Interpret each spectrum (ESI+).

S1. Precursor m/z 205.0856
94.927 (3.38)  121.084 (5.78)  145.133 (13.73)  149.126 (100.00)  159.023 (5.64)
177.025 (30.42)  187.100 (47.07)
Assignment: Best ion formula, uncertain: C12H13O3+. Some main peaks are unassigned, so the spectrum may be mixed. tR 5.6 min.

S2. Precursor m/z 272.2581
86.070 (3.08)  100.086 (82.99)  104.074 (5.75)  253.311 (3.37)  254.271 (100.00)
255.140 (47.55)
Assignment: Ion formula C16H34NO2+; adduct and structure open. A better scan would help confirm this. tR 5.4 min.

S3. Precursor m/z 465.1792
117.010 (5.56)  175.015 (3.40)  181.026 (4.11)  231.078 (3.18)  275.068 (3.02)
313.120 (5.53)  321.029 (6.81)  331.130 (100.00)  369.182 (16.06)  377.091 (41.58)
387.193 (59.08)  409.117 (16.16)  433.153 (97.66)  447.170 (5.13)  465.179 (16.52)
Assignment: Mass differences fit CH4O to 433.153, C4H8 to 409.117. Ranked ion formulas (unconfirmed): C20H35O8P2+ (100% of fragment height). Top candidate: [M+H]+ of C20H34O8P2. Assuming C20H35O8P2+: peaks explained: 447.170 C20H33O7P2+, 433.153 C19H31O7P2+, 409.117 C16H27O8P2+, 377.091 C15H23O7P2+, 369.182 C19H30O5P+, 321.029 C11H15O7P2+, 313.120 C15H22O5P+, 181.026 C5H10O5P+. tR 4.5 min.

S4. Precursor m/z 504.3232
319.109 (6.60) [C17H20O4P+]  375.172 (100.00) [C21H28O4P+]  431.234 (69.38) [C25H36O4P+ loss of C4H11N]  487.297 (18.15) [C29H44O4P+ loss of NH3]
Assignment: Best ion formula, uncertain: C29H47NO4P+. (p = 0.59). tR 5.8 min.
Structure candidates for C29H43O4P [M+NH4]+, most likely first: 0.47 CC(C)(C)c1cc2c(c(C(C)(C)C)c1)OP(=O)(O)Oc1c(cc(C(C)(C)C)cc1C(C)(C)C)C2; 0.53 other

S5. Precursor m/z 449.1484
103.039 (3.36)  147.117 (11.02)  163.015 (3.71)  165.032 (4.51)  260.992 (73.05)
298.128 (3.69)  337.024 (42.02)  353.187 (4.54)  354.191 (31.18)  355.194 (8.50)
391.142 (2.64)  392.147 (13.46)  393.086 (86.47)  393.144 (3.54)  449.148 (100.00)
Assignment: Mass differences fit C4H8 to 393.086. Fragments with one fitting formula: 147.117 C11H15+. tR 4.8 min.

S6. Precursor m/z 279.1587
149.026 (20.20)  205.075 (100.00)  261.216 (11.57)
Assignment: Ion formula C16H23O4+; adduct and structure open. A better scan would help confirm this. Some main peaks are unassigned, so the spectrum may be mixed. tR 4.6 min.

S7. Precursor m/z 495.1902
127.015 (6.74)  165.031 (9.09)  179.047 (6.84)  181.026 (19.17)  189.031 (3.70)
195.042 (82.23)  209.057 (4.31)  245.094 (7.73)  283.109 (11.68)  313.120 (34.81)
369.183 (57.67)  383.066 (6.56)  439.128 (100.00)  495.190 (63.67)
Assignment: Mass differences fit C4H8 to 439.128. Ranked ion formulas (unconfirmed): C21H37O9P2+ (98% of fragment height). Top candidate: [M+H]+ of C21H36O9P2. Assuming C21H37O9P2+: assigned ions: 439.128 C17H29O9P2+, 383.066 C13H21O9P2+, 369.183 C19H30O5P+, 313.120 C15H22O5P+, 283.109 C14H20O4P+, 245.094 C11H18O4P+, 209.057 C7H14O5P+, 195.042 C6H12O5P+, 181.026 C5H10O5P+, 179.047 C6H12O4P+, 165.031 C5H10O4P+, 127.015 C2H8O4P+. tR 4.6 min.

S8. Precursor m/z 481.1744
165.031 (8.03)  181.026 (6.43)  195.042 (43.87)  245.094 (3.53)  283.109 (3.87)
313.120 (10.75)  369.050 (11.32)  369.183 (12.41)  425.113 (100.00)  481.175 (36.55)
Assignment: Mass differences fit C4H8 to 425.113. Ranked ion formulas (unconfirmed): C20H35O9P2+ (100% of fragment height); C25H31NaO6P+ (100% of fragment height). tR 5.1 min.

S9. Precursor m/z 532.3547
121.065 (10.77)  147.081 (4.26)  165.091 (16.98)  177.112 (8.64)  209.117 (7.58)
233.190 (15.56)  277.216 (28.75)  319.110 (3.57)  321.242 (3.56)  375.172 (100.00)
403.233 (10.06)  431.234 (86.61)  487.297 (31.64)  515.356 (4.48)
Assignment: Mass differences fit C2H7N to 487.297. Ranked ion formulas (unconfirmed): C31H51NO4P+ (87% of fragment height). Top candidate: [M+H]+ of C31H50NO4P. Assuming C31H51NO4P+: fragment formulas: 487.297 C29H44O4P+, 431.234 C25H36O4P+, 375.172 C21H28O4P+, 233.190 C16H25O+, 147.081 C10H11O+, 121.065 C8H9O+. tR 5.9 min.

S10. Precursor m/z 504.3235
217.099 (4.62) [C10H18O3P+]  319.110 (5.13) [C17H20O4P+]  375.172 (100.00) [C21H28O4P+]  431.234 (69.43) [C25H36O4P+ loss of C4H11N]  448.173 (4.89)
487.297 (20.00) [C29H44O4P+ loss of NH3]
Assignment: Best ion formula, uncertain: C29H47NO4P+. (p = 0.59). tR 5.3 min.
Structure candidates for C29H43O4P [M+NH4]+, most likely first: 0.47 CC(C)(C)c1cc2c(c(C(C)(C)C)c1)OP(=O)(O)Oc1c(cc(C(C)(C)C)cc1C(C)(C)C)C2; 0.53 other

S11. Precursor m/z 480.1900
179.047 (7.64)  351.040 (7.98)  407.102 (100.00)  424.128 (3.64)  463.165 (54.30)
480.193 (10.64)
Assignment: Mass differences fit NH3 to 463.165. tR 4.4 min.

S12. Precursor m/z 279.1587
149.023 (100.00) [C8H5O3+]  279.157 (6.29) [C16H23O4+ precursor]
Assignment: Tentatively Dibutyl phthalate, CCCCOC(=O)c1ccccc1C(=O)OCCCC or a related isomer (C16H22O4, [M+H]+). Class: Benzene and substituted derivatives. (p = 0.51). tR 5.5 min.
Structure candidates for C16H22O4 [M+H]+, most likely first: 0.51 Dibutyl phthalate, CCCCOC(=O)c1ccccc1C(=O)OCCCC; 0.07 Diisobutyl phthalate, CC(C)COC(=O)c1ccccc1C(=O)OCC(C)C; 0.05 MEHP, CCCCC(CC)COC(=O)c1ccccc1C(=O)O; 0.37 other

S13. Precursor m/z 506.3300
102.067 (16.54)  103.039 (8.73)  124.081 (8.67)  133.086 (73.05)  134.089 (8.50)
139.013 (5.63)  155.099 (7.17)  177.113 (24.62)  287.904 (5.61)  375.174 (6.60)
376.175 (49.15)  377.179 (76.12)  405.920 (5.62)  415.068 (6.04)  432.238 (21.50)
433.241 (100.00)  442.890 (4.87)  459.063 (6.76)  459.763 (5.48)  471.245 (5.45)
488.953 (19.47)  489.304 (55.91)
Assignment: Best ion formula, uncertain: C29H47NO4P+. The selected precursor is its M+2 isotope peak. tR 5.8 min.

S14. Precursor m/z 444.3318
121.065 (37.79) [C8H9O+]  133.086 (56.64)  147.081 (7.92) [C10H11O+]  165.091 (52.93) [C10H13O2+]  177.112 (11.96)
209.117 (26.00) [C12H17O3+]  227.128 (8.86) [C12H19O4+]  233.190 (18.37) [C16H25O+ (*CCOc1ccc(C(C)(C)CC(C)(C)C)cc1)]  271.154 (5.73) [C14H23O5+]  277.216 (33.18)
315.180 (100.00) [C16H27O6+ (*c1ccc(OCCOCCOCCOCCOCCO)cc1)]  321.243 (3.52)  427.306 (8.33) [C24H43O6+ loss of NH3]
Assignment: [M+NH4]+ of C24H42O6, probably CC(C)(C)CC(C)(C)c1ccc(OCCOCCOCCOCCOCCO)cc1. Class: Benzene and substituted derivatives. (p = 0.71). tR 6.1 min.
Structure candidates for C24H42O6 [M+NH4]+, most likely first: 0.71 CC(C)(C)CC(C)(C)c1ccc(OCCOCCOCCOCCOCCO)cc1; 0.04 CCCCCC(C)(C)c1ccc(OCCOCCOCCOCCOCCO)cc1; 0.25 other

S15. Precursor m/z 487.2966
319.109 (19.09) [C17H20O4P+]  375.172 (100.00) [C21H28O4P+]  431.235 (14.92) [C25H36O4P+ loss of C4H8]
Assignment: [M+H]+ of C29H43O4P; best candidate, uncertain: CC(C)(C)c1cc2c(c(C(C)(C)C)c1)OP(=O)(O)Oc1c(cc(C(C)(C)C)cc1C(C)(C)C)C2. Class: Organic phosphoric acids and derivatives. (p = 0.54). tR 5.2 min.
Structure candidates for C29H43O4P [M+H]+, most likely first: 0.54 CC(C)(C)c1cc2c(c(C(C)(C)C)c1)OP(=O)(O)Oc1c(cc(C(C)(C)C)cc1C(C)(C)C)C2; 0.04 CC(C)(C)c1ccc2c(C(C)(C)C)c1Cc1c(C(C)(C)C)ccc(c1C(C)(C)C)OP(=O)(O)O2; 0.04 COP1(=O)Oc2c(cc(C(C)(C)C)cc2C(C)(C)C)-c2cc(C(C)(C)C)cc(C(C)(C)C)c2O1; 0.04 CC(C)(C)c1cc2c(c(C(C)(C)C)c1)Cc1c(cc(C(C)(C)C)cc1C(C)(C)C)OP(=O)(O)O2; 0.34 other

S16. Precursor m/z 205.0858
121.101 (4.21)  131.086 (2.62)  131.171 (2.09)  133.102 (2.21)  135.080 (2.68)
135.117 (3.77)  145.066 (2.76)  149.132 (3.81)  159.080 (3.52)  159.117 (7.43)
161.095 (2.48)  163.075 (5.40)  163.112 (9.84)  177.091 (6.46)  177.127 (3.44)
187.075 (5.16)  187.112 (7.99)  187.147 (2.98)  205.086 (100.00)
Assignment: Best ion formula, uncertain: C12H13O3+. A better scan would help confirm this. tR 4.9 min.

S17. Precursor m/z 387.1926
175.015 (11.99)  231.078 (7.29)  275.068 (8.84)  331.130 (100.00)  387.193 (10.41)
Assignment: Mass differences fit C4H8 to 331.130. Ranked ion formulas (unconfirmed): C19H32O6P+ (100% of fragment height); C24H28NaO3+ (100% of fragment height). Assuming C19H32O6P+: fragments: 331.130 C15H24O6P+, 275.068 C11H16O6P+, 231.078 C10H16O4P+, 175.015 C6H8O4P+. tR 4.6 min.

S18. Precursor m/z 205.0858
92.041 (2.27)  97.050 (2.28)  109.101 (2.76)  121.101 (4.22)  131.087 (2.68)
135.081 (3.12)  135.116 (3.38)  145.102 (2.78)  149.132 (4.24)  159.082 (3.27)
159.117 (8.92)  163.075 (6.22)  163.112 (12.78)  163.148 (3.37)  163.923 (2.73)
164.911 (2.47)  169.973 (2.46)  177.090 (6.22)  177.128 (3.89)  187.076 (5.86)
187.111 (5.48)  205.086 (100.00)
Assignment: Best ion formula, uncertain: C12H13O3+. tR 5.3 min.

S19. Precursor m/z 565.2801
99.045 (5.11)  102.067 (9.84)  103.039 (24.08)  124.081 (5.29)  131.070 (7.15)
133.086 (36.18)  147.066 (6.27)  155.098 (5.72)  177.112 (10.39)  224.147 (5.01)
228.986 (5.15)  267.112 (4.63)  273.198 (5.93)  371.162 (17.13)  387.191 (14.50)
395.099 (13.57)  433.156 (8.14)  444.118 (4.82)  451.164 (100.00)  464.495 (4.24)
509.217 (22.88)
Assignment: Mass differences fit C4H8 to 509.217. Fragments with one fitting formula: 147.066 C7H7N4+, 133.086 C6H13O3+, 131.070 C6H11O3+, 103.039 C4H7O3+. Commonly read as 133.086 (polyethylene glycol unit), though other structures fit. tR 4.9 min.

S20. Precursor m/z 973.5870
263.014 (4.00)  319.086 (8.98) [C13H21O5P2+]  375.159 (52.44) [C24H23O4+]  431.196 (41.72) [C17H37O8P2+]  487.248 (100.00) [C31H35O5+]
Assignment: Best ion formula, uncertain: C58H87O8P2+. A better scan would help confirm this. (p = 0.82). tR 6.0 min.
Structure candidates for C29H43O4P [2M+H]+, most likely first: 0.30 CC(C)(C)c1cc2c(c(C(C)(C)C)c1)OP(=O)(O)Oc1c(cc(C(C)(C)C)cc1C(C)(C)C)C2; 0.70 other

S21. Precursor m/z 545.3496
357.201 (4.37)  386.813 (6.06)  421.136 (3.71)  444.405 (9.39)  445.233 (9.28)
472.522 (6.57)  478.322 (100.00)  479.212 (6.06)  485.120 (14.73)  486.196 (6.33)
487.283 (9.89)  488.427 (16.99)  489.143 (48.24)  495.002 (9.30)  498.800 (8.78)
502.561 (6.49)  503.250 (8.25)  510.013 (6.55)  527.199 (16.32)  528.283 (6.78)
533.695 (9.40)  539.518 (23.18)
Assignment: Best ion formula, uncertain: C31H50N2O4P+. This ion alone may not settle the call. tR 5.1 min.

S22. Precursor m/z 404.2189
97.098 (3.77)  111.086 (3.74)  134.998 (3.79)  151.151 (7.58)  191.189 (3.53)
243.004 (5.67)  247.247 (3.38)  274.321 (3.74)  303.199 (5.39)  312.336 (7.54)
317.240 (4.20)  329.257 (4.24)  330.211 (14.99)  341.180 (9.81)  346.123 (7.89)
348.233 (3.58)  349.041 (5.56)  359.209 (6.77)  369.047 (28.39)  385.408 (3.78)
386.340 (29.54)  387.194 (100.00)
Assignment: Best ion formula, uncertain: C22H26N7O+. tR 4.7 min.

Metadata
Organism or sample type: Homo sapiens
Acquired on: LTQ Velos ETD
Material: cerebrospinal fluid
Clinical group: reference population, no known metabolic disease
Method: LC-MS/MS lipidomics, positive mode
Study: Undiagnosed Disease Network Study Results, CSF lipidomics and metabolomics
